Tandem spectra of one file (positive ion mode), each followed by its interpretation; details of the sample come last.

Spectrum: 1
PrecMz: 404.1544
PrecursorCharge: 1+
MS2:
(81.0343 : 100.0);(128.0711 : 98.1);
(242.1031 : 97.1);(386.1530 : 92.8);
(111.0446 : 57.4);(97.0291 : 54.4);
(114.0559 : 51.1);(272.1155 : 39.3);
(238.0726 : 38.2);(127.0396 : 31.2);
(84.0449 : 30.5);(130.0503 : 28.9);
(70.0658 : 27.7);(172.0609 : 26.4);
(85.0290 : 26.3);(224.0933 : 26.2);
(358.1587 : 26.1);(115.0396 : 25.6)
Neutral losses: C6H10O5 to 242.1031, C6H12O6 to 224.0933. Formula candidates: C17H26NO10+, score 0.81. Assuming C17H26NO10+: assigned ions: 242.1031 C11H16NO5+, 238.0726 C11H12NO5+, 224.0933 C11H14NO4+, 172.0609 C7H10NO4+, 127.0396 C6H7O3+, 115.0396 C5H7O3+, 111.0446 C6H7O2+, 97.0291 C5H5O2+, 85.0290 C4H5O2+, 81.0343 C5H5O+. tR 2.6 min.

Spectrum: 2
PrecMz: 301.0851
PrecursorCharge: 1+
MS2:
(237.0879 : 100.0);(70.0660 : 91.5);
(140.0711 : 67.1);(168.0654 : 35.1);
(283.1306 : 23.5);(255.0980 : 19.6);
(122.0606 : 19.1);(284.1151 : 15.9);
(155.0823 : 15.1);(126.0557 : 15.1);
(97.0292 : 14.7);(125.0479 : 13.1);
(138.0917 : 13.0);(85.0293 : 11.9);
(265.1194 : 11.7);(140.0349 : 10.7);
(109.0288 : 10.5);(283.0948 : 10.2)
Formula candidates: C12H17N2O5S+, score 0.61. The first would be C12H16N2O5S as [M+H]+. Assuming C12H17N2O5S+: assigned ions: 255.0980 C11H15N2O5+, 237.0879 C11H13N2O4+, 168.0654 C8H10NO3+, 155.0823 C7H11N2O2+, 140.0711 C7H10NO2+, 140.0349 C6H6NO3+, 138.0917 C8H12NO+, 126.0557 C6H8NO2+, 122.0606 C7H8NO+, 109.0288 C6H5O2+, 97.0292 C5H5O2+, 85.0293 C4H5O2+, 70.0660 C4H8N+. tR 2.6 min.

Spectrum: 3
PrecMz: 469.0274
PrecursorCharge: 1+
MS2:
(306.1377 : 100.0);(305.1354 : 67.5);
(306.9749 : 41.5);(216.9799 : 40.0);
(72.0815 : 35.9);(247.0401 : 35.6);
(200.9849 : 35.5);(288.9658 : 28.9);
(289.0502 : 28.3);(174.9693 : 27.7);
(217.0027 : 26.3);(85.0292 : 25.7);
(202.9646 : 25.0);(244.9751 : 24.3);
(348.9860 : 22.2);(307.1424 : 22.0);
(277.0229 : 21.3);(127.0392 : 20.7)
Neutral losses: C6H12O6 to 288.9658. Fragments with one fitting formula: 127.0392 C6H7O3+, 85.0292 C4H5O2+, 72.0815 C4H10N+. tR 2.6 min.

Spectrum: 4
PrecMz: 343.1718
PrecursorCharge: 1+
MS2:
(158.0931 : 100.0) [C6H12N3O2+];(212.0677 : 86.0) [C8H10N3O4+];
(326.1272 : 74.9);(70.0660 : 56.2) [C4H8N+];
(308.1133 : 55.5);(182.0807 : 52.8) [C7H10N4O2+•];
(97.0292 : 52.5) [C5H5O2+];(175.1198 : 47.8) [C6H15N4O2+];
(199.0721 : 46.7) [C8H11N2O4+];(116.0712 : 45.0) [C5H10NO2+];
(325.1053 : 44.2);(81.0342 : 39.8) [C5H5O+];
(112.0874 : 33.3) [C5H10N3+];(325.1431 : 27.8);
(115.0871 : 26.2) [C5H11N2O+];(211.1082 : 24.5) [C10H15N2O3+];
(127.0397 : 24.2) [C6H7O3+];(87.0447 : 24.1) [C4H7O2+]
Tentative composition C13H23N6O5+. The call may need more than this one scan. Estimated probability 0.57. tR 2.6 min.

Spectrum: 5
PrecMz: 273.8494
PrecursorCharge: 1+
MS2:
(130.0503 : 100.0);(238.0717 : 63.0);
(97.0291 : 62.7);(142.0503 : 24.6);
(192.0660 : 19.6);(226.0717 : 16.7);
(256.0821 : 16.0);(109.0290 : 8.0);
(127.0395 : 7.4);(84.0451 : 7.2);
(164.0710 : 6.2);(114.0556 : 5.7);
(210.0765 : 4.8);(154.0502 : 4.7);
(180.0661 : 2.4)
No annotation. tR 2.6 min.

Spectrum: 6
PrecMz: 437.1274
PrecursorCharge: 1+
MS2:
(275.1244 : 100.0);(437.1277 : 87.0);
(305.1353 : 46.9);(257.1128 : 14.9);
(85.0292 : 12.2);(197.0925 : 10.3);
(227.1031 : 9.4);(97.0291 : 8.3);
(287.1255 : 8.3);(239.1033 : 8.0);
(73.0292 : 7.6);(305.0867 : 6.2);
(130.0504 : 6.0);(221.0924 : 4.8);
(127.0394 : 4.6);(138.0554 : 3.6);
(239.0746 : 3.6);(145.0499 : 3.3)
Fragments with one fitting formula: 130.0504 C5H8NO3+, 97.0291 C5H5O2+, 85.0292 C4H5O2+, 73.0292 C3H5O2+. tR 2.6 min.

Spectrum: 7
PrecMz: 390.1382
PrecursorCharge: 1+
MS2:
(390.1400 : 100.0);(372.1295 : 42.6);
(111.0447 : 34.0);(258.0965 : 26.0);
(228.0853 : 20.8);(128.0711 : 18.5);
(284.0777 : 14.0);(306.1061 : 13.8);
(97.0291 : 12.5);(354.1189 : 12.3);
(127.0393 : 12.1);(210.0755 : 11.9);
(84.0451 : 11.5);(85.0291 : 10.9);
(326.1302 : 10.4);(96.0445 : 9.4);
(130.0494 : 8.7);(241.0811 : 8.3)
Neutral losses: H2O to 372.1295, 2 H2O to 354.1189, C5H8O4 to 258.0965, C6H12O6 to 210.0755. Formula candidates: C16H24NO10+, score 0.76. Assuming C16H24NO10+: assigned ions: 372.1295 C16H22NO9+, 354.1189 C16H20NO8+, 284.0777 C12H14NO7+, 128.0711 C6H10NO2+, 127.0393 C6H7O3+, 111.0447 C6H7O2+, 97.0291 C5H5O2+, 96.0445 C5H6NO+, 85.0291 C4H5O2+, 84.0451 C4H6NO+. tR 2.6 min.

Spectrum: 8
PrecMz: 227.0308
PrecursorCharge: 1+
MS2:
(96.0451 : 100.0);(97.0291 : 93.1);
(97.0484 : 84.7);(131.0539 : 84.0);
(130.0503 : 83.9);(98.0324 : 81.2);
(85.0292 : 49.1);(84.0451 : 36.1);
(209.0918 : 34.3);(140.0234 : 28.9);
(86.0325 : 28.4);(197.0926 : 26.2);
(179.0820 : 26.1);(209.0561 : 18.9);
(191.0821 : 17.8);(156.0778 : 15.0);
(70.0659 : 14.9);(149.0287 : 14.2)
Fragments with one fitting formula: 97.0291 C5H5O2+, 96.0451 C5H6NO+, 85.0292 C4H5O2+, 84.0451 C4H6NO+. Commonly read as 84.0451 (glutamate or glutamine fragment), though other structures fit. tR 2.6 min.

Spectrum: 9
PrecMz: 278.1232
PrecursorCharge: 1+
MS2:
(260.1128 : 100.0);(116.1075 : 63.4) [C6H14NO+];
(242.1029 : 54.6) [C11H16NO5+ loss of 2 H2O];(97.0291 : 32.0) [C5H5O2+];
(232.0817 : 30.5) [C9H14NO6+ loss of C2H6O];(232.1187 : 24.3) [C10H18NO5+ loss of CH2O2];
(278.1244 : 22.7) [precursor];(134.0451 : 16.8) [C4H8NO4+];
(130.0502 : 15.0) [C5H8NO3+];(99.0447 : 15.0) [C5H7O2+];
(214.1081 : 14.6) [C10H16NO4+ loss of CH2O2 + H2O];(260.1484 : 14.1);
(145.1059 : 14.0);(147.0769 : 13.5);
(81.0342 : 13.4) [C5H5O+];(85.0292 : 13.0) [C4H5O2+];
(84.0453 : 12.7) [C4H6NO+];(260.0773 : 12.5)
C11H20NO7+; most likely C11H19NO7 as [M+H]+. No structure assigned. A better scan would help confirm this. Estimated probability 0.80. tR 2.6 min.

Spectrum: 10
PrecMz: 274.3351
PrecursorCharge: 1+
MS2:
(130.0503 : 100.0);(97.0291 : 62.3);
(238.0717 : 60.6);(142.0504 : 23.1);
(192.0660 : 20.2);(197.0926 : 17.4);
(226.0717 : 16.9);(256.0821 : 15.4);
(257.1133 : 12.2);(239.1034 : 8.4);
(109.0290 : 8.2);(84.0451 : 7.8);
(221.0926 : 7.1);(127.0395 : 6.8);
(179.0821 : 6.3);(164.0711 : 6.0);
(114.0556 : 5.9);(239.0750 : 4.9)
Not annotated. tR 2.6 min.

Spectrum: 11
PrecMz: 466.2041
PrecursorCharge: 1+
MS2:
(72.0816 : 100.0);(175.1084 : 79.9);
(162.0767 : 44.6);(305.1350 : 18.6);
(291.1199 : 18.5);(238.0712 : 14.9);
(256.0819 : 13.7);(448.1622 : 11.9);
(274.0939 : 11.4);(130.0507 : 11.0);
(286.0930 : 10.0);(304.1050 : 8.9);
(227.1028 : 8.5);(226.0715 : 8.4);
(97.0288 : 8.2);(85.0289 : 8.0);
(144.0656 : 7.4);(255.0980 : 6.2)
Fragments with one fitting formula: 162.0767 C6H12NO4+, 130.0507 C5H8NO3+, 97.0288 C5H5O2+, 85.0289 C4H5O2+, 72.0816 C4H10N+. tR 2.6 min.

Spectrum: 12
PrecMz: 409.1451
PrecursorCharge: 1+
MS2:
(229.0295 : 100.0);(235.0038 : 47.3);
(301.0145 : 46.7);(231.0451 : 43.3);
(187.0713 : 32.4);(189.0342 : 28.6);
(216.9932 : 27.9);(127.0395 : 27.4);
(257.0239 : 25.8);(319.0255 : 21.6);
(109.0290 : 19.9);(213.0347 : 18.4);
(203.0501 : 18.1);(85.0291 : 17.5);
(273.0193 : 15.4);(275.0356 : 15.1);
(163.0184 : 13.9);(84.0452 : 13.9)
Fragments with one fitting formula: 127.0395 C6H7O3+, 109.0290 C6H5O2+, 85.0291 C4H5O2+, 84.0452 C4H6NO+. tR 2.6 min.

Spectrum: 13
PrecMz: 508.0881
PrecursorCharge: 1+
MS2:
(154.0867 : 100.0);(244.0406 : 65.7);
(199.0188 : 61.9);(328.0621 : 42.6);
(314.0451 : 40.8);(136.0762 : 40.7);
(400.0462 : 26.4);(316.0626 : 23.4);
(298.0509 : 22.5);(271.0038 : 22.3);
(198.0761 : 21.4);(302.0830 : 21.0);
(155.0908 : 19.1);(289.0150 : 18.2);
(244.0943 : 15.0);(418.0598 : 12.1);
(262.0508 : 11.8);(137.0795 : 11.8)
Fragments with one fitting formula: 154.0867 C8H12NO2+, 136.0762 C8H10NO+. Commonly read as 136.0762 (tyrosine immonium), though other structures fit. tR 2.6 min.

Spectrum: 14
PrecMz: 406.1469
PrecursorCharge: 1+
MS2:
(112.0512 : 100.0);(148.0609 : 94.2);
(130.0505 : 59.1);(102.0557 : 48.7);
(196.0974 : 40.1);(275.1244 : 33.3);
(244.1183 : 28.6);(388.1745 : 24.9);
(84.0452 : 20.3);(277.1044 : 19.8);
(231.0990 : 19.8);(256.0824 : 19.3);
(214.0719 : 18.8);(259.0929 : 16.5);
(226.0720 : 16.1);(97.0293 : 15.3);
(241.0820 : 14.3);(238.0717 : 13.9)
Formula candidates: C16H20N7O6+, score 0.52. The first would be C16H19N7O6 as [M+H]+. Assuming C16H20N7O6+: fragment formulas: 259.0929 C10H15N2O6+, 256.0824 C11H14NO6+, 238.0717 C11H12NO5+, 226.0720 C10H12NO5+, 214.0719 C9H12NO5+, 196.0974 C10H14NO3+, 148.0609 C5H10NO4+, 130.0505 C5H8NO3+, 112.0512 C4H6N3O+, 102.0557 C4H8NO2+, 97.0293 C5H5O2+, 84.0452 C4H6NO+. tR 2.6 min.

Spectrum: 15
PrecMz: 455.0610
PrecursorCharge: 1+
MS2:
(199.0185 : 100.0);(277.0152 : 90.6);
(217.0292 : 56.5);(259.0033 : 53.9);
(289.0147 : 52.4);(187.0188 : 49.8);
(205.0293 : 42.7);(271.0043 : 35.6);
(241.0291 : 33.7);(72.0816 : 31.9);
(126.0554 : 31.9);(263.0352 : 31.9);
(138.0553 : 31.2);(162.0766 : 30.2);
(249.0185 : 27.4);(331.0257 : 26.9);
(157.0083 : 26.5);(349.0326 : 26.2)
Fragments with one fitting formula: 162.0766 C6H12NO4+, 138.0553 C7H8NO2+, 126.0554 C6H8NO2+, 72.0816 C4H10N+. tR 2.6 min.

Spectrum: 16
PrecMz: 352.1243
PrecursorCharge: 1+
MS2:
(288.1086 : 100.0) [C12H18NO7+ loss of CH2O2 + H2O];(240.0874 : 66.8) [C11H14NO5+];
(190.0715 : 42.5) [C7H12NO5+];(154.0503 : 38.9) [C7H8NO3+];
(178.0869 : 35.4) [C10H12NO2+];(334.1124 : 35.1);
(97.0291 : 34.2) [C5H5O2+];(252.0871 : 33.3) [C12H14NO5+];
(192.0661 : 32.2) [C10H10NO3+];(298.0920 : 21.2);
(144.0660 : 20.5) [C6H10NO3+];(142.0505 : 18.8) [C6H8NO3+];
(334.1498 : 17.8);(202.1075 : 17.1) [C9H16NO4+];
(220.0840 : 17.1);(270.0984 : 13.8) [C12H16NO6+ loss of CH6O4];
(172.0615 : 12.7) [C7H10NO4+];(81.0342 : 11.7) [C5H5O+]
C13H22NO10+; most likely C13H21NO10 as [M+H]+. No structure assigned. Estimated probability 0.83. tR 2.6 min.

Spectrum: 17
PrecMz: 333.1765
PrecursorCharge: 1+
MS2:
(72.0816 : 100.0) [C4H10N+];(173.1290 : 83.9) [C8H17N2O2+];
(171.0865 : 45.8);(201.1239 : 39.6) [C9H17N2O3+];
(70.0659 : 38.8) [C4H8N+];(159.0769 : 38.7) [C6H11N2O3+];
(234.1094 : 36.5) [C8H16N3O5+ loss of C5H9NO];(170.0817 : 36.1) [C8H12NO3+];
(128.1075 : 31.9) [C7H14NO+];(315.1248 : 27.7);
(97.0291 : 22.7) [C5H5O2+];(287.0938 : 19.3);
(267.1342 : 19.3);(74.0608 : 16.8) [C3H8NO+];
(152.0714 : 15.7) [C8H10NO2+];(133.0615 : 15.1) [C4H9N2O3+];
(153.0754 : 14.5);(189.0878 : 13.8) [C7H13N2O4+]
Tentative composition C13H25N4O6+. Another ion of the same compound would help confirm this. Estimated probability 0.85. tR 2.6 min.

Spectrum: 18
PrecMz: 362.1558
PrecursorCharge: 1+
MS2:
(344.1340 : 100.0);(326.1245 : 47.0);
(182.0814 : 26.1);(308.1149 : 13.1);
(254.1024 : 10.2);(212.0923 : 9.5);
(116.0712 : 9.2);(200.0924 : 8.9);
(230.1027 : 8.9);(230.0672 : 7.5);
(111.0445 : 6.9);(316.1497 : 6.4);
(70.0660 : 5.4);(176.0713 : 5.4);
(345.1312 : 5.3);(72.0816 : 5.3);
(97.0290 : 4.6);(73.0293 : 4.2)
Fragments with one fitting formula: 116.0712 C5H10NO2+, 111.0445 C6H7O2+, 72.0816 C4H10N+, 70.0660 C4H8N+. tR 2.6 min.

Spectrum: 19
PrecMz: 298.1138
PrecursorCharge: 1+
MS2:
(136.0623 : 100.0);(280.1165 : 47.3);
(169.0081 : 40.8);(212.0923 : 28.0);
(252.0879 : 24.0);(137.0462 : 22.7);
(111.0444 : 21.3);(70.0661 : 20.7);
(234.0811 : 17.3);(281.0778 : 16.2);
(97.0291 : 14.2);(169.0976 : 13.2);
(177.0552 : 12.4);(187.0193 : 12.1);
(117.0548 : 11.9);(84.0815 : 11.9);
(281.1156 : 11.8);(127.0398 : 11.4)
Neutral losses: C6H10O5 to 136.0623. Fragments with one fitting formula: 169.0976 C8H13N2O2+, 137.0462 C5H5N4O+, 136.0623 C5H6N5+, 117.0548 C5H9O3+, 97.0291 C5H5O2+, 84.0815 C5H10N+. Commonly read as 136.0623 (protonated adenine), though other structures fit. tR 2.6 min.

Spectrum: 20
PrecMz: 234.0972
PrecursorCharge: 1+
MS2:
(216.0873 : 100.0) [C9H14NO5+ loss of H2O];(216.1236 : 66.0);
(234.0986 : 62.6) [precursor];(144.0660 : 45.5) [C6H10NO3+ loss of C3H6O3];
(170.0818 : 40.2) [C8H12NO3+ loss of CH2O2 + H2O];(188.0921 : 27.5) [C8H14NO4+ loss of CH2O2];
(97.0291 : 19.2) [C5H5O2+];(102.0556 : 16.8) [C4H8NO2+];
(198.0767 : 16.8) [C9H12NO4+ loss of 2 H2O];(98.0608 : 12.4) [C5H8NO+];
(72.0816 : 12.3) [C4H10N+];(152.0711 : 11.8) [C8H10NO2+ loss of CH6O4];
(130.0502 : 10.0) [C5H8NO3+];(186.0765 : 9.9) [C8H12NO4+ loss of CH4O2];
(84.0815 : 9.8) [C5H10N+];(90.0557 : 8.8) [C3H8NO2+];
(188.1118 : 8.2);(74.0609 : 7.9) [C3H8NO+]
Tentatively CC(NC(C=O)C(O)C(O)C(O)CO)C(=O)O or a related isomer (C9H17NO7, [M+H-H2O]+). Estimated probability 0.55. tR 2.6 min.
Candidates for C9H17NO7 [M+H-H2O]+, with the chance of each: CC(NC(C=O)C(O)C(O)C(O)CO)C(=O)O: 0.35; not listed: 0.65

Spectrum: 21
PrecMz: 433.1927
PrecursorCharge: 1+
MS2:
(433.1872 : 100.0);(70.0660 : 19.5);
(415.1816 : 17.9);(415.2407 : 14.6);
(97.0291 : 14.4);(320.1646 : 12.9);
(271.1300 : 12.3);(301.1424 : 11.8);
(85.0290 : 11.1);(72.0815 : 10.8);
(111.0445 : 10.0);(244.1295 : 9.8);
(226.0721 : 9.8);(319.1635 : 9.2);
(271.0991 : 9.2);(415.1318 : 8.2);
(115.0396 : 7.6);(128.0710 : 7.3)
Fragments with one fitting formula: 128.0710 C6H10NO2+, 115.0396 C5H7O3+, 111.0445 C6H7O2+, 97.0291 C5H5O2+, 85.0290 C4H5O2+, 72.0815 C4H10N+. tR 2.6 min.

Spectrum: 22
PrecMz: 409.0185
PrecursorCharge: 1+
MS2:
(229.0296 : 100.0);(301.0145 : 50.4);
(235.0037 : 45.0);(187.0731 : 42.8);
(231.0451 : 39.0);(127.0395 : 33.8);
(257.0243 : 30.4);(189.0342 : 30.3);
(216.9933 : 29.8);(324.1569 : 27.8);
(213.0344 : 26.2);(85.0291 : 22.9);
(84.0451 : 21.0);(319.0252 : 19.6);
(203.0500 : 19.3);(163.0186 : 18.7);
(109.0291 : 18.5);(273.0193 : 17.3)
Fragments with one fitting formula: 127.0395 C6H7O3+, 109.0291 C6H5O2+, 85.0291 C4H5O2+, 84.0451 C4H6NO+. Commonly read as 84.0451 (glutamate or glutamine fragment), though other structures fit. tR 2.6 min.

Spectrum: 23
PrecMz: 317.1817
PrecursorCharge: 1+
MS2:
(147.0769 : 100.0) [C5H11N2O3+];(218.1145 : 55.8) [C8H16N3O4+ loss of C5H9NO];
(130.0505 : 47.5) [C5H8NO3+];(272.1250 : 45.8) [C11H18N3O5+ loss of C2H7N];
(72.0816 : 33.8) [C4H10N+];(70.0660 : 32.0) [C4H8N+];
(143.1184 : 28.0) [C7H15N2O+];(110.0607 : 24.3) [C6H8NO+];
(182.0934 : 22.3) [C8H12N3O2+];(299.1248 : 20.1);
(129.1028 : 17.8) [C6H13N2O+];(171.1135 : 17.1) [C8H15N2O2+];
(201.0877 : 16.4) [C8H13N2O4+];(228.0993 : 13.8) [C9H14N3O4+ loss of C4H11NO];
(97.0290 : 10.3) [C5H5O2+];(116.0712 : 10.1) [C5H10NO2+];
(202.0833 : 10.0) [C7H12N3O4+];(155.0818 : 9.9) [C7H11N2O2+]
Tentative composition C13H25N4O5+. Estimated probability 0.53. tR 2.6 min.

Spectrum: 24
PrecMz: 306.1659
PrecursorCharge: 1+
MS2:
(288.1083 : 100.0);(144.0660 : 83.1) [C6H10NO3+];
(72.0816 : 67.5) [C4H10N+];(173.1290 : 54.1) [C8H17N2O2+];
(270.0971 : 42.2);(207.0982 : 31.0) [C7H15N2O5+ loss of C5H9NO];
(252.0867 : 29.9);(97.0290 : 28.6) [C5H5O2+];
(210.0767 : 26.9) [C10H12NO4+ loss of C2H12N2O2];(242.1030 : 24.8) [C11H16NO5+ loss of CH8N2O];
(128.1074 : 21.3) [C7H14NO+];(241.9512 : 20.8);
(201.1239 : 19.2) [C9H17N2O3+];(146.0929 : 18.9) [C5H12N3O2+];
(74.0609 : 18.8) [C3H8NO+];(240.0873 : 17.4);
(174.0764 : 17.3) [C7H12NO4+];(194.0816 : 17.3) [C10H12NO3+]
Ion formula C12H24N3O6+; adduct and structure open. Another ion of the same compound would help confirm this. Estimated probability 0.94. tR 2.6 min.

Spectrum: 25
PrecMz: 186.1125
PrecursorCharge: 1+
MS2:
(140.1073 : 100.0) [C8H14NO+ loss of CH2O2];(186.1129 : 63.6) [precursor];
(163.0185 : 54.3);(84.0451 : 38.9) [C4H6NO+];
(81.0342 : 18.1) [C5H5O+];(76.0401 : 12.2) [C2H6NO2+];
(69.0343 : 10.7) [C4H5O+];(181.0292 : 10.5);
(109.0289 : 9.8) [C6H5O2+ loss of C3H11NO];(126.0554 : 9.5) [C6H8NO2+ loss of C3H8O];
(145.0079 : 6.9);(116.0711 : 5.8) [C5H10NO2+ loss of C4H6O];
(127.0394 : 4.1) [C6H7O3+ loss of C3H9N];(85.0291 : 3.7);
(99.0447 : 2.7);(124.0763 : 2.6);
(168.0661 : 2.5);(97.0291 : 2.3)
C9H16NO3+; most likely C9H15NO3 as [M+H]+. No structure assigned. Estimated probability 0.85. tR 2.6 min.

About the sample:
Source given for the study: cereal vinegar sediment (food)
Instrument: Q Exactive HF-X
Study design: Untargeted LC-MS/MS profiling of the metabolite composition of cereal vinegar sediment, a precipitate from traditional grain vinegar. Runs are replicate extracts of the same sediment in positive mode; the hepatoprotective mouse study is not part of these runs.
Sample: extract: 80% methanol; method: positive mode, HSS T3, Q Exactive HF-X; material: cereal vinegar sediment
Data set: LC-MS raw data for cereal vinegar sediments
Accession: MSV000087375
